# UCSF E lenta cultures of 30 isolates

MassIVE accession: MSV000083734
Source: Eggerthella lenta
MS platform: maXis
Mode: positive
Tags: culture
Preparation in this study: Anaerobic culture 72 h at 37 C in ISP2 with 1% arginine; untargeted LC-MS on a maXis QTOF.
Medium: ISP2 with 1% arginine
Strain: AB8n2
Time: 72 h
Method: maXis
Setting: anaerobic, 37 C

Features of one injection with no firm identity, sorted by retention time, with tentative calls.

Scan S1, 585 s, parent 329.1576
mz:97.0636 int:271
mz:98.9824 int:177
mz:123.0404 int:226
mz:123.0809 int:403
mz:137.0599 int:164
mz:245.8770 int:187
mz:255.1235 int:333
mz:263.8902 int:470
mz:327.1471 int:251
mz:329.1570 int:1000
Small ions: 123.0809 C8H11O+.

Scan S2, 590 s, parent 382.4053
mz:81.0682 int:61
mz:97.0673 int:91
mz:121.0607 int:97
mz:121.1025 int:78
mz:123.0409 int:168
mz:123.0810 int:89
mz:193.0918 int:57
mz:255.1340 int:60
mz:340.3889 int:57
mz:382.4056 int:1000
Small ions: 123.0810 C8H11O+.

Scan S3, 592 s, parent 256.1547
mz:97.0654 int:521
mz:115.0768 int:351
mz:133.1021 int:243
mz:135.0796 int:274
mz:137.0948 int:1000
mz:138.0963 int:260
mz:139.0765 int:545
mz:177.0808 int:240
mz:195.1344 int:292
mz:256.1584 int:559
Small ions: 139.0765 C8H11O2+, 133.1021 C10H13+, 97.0654 C6H9O+.

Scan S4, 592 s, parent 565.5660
mz:237.1122 int:134
mz:281.2929 int:247
mz:282.2783 int:948 C18H36NO+
mz:283.2914 int:156
mz:299.3095 int:391
mz:309.3265 int:176 C20H41N2+
mz:310.3091 int:1000 C20H40NO+
mz:311.3146 int:231
mz:327.3381 int:366 C20H43N2O+
mz:565.5635 int:709 C36H73N2O2+ precursor
Tentatively N-[2-(hexadecanoylamino)ethyl]octadecanamide, CCCCCCCCCCCCCCCCCC(=O)NCCNC(=O)CCCCCCCCCCCCCCC or a related isomer (C36H72N2O2, [M+H]+). This scan alone may not settle the call.
Ranked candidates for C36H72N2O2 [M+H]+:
- N-[2-(hexadecanoylamino)ethyl]octadecanamide, CCCCCCCCCCCCCCCCCC(=O)NCCNC(=O)CCCCCCCCCCCCCCC (0.69)
- other (0.31)

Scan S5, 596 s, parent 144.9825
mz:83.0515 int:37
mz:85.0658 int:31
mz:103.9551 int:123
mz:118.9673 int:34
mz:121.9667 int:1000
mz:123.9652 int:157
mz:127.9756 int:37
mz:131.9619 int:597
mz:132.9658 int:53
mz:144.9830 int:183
Reads as inorganic or metal-containing ion.

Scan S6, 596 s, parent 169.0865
mz:85.0323 int:112
mz:109.0642 int:1000 C7H9O+ (C2H4O2 lost)
mz:111.0429 int:127
mz:125.0930 int:181
mz:126.0901 int:104
mz:127.0755 int:275 C7H11O2+ (C2H2O lost)
mz:133.1058 int:114
mz:151.0350 int:124
mz:151.0795 int:114
mz:169.0868 int:546 C9H13O3+ precursor
Likely formula C9H12O3 ([M+H]+, ion C9H13O3+).
Ranked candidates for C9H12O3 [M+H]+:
- (2,5-dimethylideneoxan-4-yl) acetate, C=C1CC(OC(C)=O)C(=C)CO1 (0.09)
- (5-methyl-3-oxocyclohexen-1-yl) acetate, CC(=O)OC1=CC(=O)CC(C)C1 (0.09)
- (2,3-dimethyl-4-oxocyclopent-2-en-1-yl) acetate, CC(=O)OC1CC(=O)C(C)=C1C (0.08)
- other (0.74)

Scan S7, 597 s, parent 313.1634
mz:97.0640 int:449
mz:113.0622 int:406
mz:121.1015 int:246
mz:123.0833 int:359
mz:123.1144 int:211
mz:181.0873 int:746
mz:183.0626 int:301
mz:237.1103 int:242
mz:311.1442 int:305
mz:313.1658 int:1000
Ion formula probably C16H25O6+. This scan alone may not settle the call. Some main peaks are unassigned, so the spectrum may be mixed.

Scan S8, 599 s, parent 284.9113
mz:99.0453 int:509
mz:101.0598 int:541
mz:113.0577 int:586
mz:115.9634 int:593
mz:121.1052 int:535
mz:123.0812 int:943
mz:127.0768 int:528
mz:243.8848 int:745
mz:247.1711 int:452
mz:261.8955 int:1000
No annotation.

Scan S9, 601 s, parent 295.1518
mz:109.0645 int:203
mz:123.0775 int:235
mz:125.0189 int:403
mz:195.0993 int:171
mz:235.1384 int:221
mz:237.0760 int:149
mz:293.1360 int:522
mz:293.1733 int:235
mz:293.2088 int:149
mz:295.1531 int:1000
Reads as inorganic or metal-containing ion. This scan alone may not settle the call.
